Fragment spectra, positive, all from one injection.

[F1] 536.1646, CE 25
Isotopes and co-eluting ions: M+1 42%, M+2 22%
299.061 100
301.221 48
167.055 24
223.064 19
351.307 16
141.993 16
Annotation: Likely siloxane background ion. It comes off at 1404 s.

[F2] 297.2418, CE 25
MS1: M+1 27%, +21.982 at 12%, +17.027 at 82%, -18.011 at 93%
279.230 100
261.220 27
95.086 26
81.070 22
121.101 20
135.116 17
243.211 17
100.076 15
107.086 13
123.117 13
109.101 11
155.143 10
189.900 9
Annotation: Ion formula C18H33O3+; adduct and structure open. It comes off at 1405 s.

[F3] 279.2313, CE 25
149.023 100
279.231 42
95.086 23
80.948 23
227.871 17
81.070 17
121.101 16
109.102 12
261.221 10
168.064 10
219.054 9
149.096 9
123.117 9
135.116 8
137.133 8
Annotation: Ion formula C18H31O2+; adduct and structure open. The spectrum may be mixed. It comes off at 1405 s.

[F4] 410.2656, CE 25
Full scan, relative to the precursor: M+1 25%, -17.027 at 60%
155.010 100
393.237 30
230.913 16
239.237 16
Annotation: Tentatively CPA(16:0/0:0), CCCCCCCCCCCCCCCC(=O)OCC1COP(=O)(O)O1 or a related isomer (C19H37O6P, [M+NH4]+). This scan alone may not settle the call. It comes off at 1405 s.
Peaks: 239.237: C16H31O+ | 155.010: C3H8O5P+
Chance of each structure for C19H37O6P [M+NH4]+: CPA(16:0/0:0), CCCCCCCCCCCCCCCC(=O)OCC1COP(=O)(O)O1: 0.55 | not listed: 0.45

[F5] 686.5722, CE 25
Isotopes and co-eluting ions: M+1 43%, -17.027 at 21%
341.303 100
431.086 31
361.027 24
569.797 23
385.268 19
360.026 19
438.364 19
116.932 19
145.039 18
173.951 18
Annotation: Ion formula C43H76NO5+; adduct and structure open. This scan alone may not settle the call. It comes off at 1406 s.

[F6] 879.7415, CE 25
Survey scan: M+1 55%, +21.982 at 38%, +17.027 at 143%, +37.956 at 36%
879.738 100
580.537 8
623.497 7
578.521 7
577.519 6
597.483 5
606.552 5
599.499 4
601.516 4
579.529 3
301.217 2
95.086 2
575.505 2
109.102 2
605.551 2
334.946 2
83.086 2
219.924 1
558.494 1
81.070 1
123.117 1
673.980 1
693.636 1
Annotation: Fragments with one fitting formula: 123.117 C9H15+, 109.102 C8H13+, 95.086 C7H11+, 83.086 C6H11+, 81.070 C6H9+. It comes off at 1406 s.

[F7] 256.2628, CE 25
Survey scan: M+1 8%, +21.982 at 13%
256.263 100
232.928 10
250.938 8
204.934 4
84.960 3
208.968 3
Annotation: Tentative composition C16H34NO+. It comes off at 1407 s.

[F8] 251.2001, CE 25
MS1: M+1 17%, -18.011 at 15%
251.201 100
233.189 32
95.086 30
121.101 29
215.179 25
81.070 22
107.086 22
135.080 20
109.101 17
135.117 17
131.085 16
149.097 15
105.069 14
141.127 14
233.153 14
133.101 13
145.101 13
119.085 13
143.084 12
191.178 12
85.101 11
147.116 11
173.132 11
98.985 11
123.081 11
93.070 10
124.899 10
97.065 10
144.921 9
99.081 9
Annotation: Ion formula C16H27O2+; adduct and structure open. It comes off at 1408 s.
Peaks: 251.201: precursor | 215.179: C16H23+ | 173.132: C13H17+ | 149.097: C10H13O+ | 135.117: C10H15+ | 135.080: C9H11O+ | 133.101: C10H13+ | 131.085: C10H11+ | 123.081: C8H11O+ | 121.101: C9H13+ | 119.085: C9H11+ | 109.101: C8H13+ | 107.086: C8H11+ | 105.069: C8H9+ | 99.081: C6H11O+ | 97.065: C6H9O+ | 95.086: C7H11+ | 93.070: C7H9+ | 85.101: C6H13+ | 81.070: C6H9+

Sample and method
Sample origin: Mus musculus
Instrument: Thermo Q Exactive Plus Orbitrap
Time: 3 h NAC
Material: liver
Genotype: wild type
Treatment: 24 h fasting then N-acetylcysteine
Method: positive mode, reversed phase C18
Sample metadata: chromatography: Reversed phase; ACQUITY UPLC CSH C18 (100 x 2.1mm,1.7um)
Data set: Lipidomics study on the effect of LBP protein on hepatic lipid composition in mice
